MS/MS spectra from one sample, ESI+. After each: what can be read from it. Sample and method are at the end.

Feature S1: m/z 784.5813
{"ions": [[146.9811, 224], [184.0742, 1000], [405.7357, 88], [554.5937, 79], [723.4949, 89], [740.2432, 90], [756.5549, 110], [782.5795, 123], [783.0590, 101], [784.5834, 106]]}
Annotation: Likely the lipid PC 36:3 (C44H82NO8P, [M+H]+). RT = 14.3 min.
Peak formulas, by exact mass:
  184.0742 = C12H10NO+
  756.5549 = C42H79NO8P+ loss of C2H4
  784.5834 = C44H83NO8P+ precursor

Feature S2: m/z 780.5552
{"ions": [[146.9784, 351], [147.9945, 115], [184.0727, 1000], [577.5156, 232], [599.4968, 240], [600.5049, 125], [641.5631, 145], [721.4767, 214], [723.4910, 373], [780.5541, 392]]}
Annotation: Ion C44H79NO8P+, likely [M+H-H2O]+ of C44H80NO9P; structure open. RT = 14.0 min.
Peak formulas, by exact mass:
  184.0727 = C5H15NO4P+
  577.5156 = C37H69O4+
  599.4968 = C39H67O4+ loss of C5H12NO4P
  600.5049 = C35H71NO4P+ loss of C9H8O4
  721.4767 = C41H70O8P+ loss of C3H9N
  723.4910 = C41H72O8P+ loss of C3H7N
  780.5541 = C44H79NO8P+ precursor

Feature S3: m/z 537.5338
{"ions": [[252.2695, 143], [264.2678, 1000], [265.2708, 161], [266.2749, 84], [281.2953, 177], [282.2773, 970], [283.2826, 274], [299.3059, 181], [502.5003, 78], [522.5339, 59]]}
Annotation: Tentative composition C34H69N2O2+. RT = 13.9 min.
Ranked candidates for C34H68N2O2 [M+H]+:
  N-[2-(hexadecanoylamino)ethyl]hexadecanamide, CCCCCCCCCCCCCCCC(=O)NCCNC(=O)CCCCCCCCCCCCCCC 0.33
  N-(2-aminoethyl)-N-hexadecanoylhexadecanamide, CCCCCCCCCCCCCCCC(=O)N(CCN)C(=O)CCCCCCCCCCCCCCC 0.04
  something else 0.63
Peak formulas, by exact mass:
  264.2678 = C18H34N+
  281.2953 = C18H37N2+
  282.2773 = C18H36NO+
  299.3059 = C18H39N2O+

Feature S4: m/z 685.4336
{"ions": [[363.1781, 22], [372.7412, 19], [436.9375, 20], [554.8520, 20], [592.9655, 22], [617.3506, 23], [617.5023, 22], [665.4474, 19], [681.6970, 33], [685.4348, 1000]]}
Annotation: Composition C42H63NaO4P+; not identified further. Another ion of the same compound would help confirm this. RT = 14.8 min

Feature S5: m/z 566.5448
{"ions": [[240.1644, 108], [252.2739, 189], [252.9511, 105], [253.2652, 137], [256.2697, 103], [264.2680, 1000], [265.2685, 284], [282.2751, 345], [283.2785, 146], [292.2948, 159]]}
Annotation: Tentatively the lipid Cer 36:1;O2 (C36H71NO3, [M+H]+). This scan alone may not settle the call. RT = 14.3 min.
Peak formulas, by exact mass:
  264.2680 = C18H34N+
  282.2751 = C18H36NO+

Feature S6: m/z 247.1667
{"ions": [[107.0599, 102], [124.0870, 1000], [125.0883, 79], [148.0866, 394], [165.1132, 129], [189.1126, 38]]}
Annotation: Tentative composition C12H19N6+. RT = 16.3 min.
Peak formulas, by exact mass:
  107.0599 = C6H7N2+ loss of C6H12N4
  124.0870 = C6H10N3+ loss of C6H9N3
  148.0866 = C8H10N3+ loss of C4H9N3
  165.1132 = C8H13N4+ loss of C4H6N2

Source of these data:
Sample origin: Mus musculus
Mass spectrometer: maXis
Preparation in this study: Aqueous and organic extraction fractions; LC-MS on a Bruker maXis QTOF.
Study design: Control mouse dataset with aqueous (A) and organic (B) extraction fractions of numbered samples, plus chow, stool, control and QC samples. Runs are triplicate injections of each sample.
Extract: aqueous
Study: Mouse dataset
Repository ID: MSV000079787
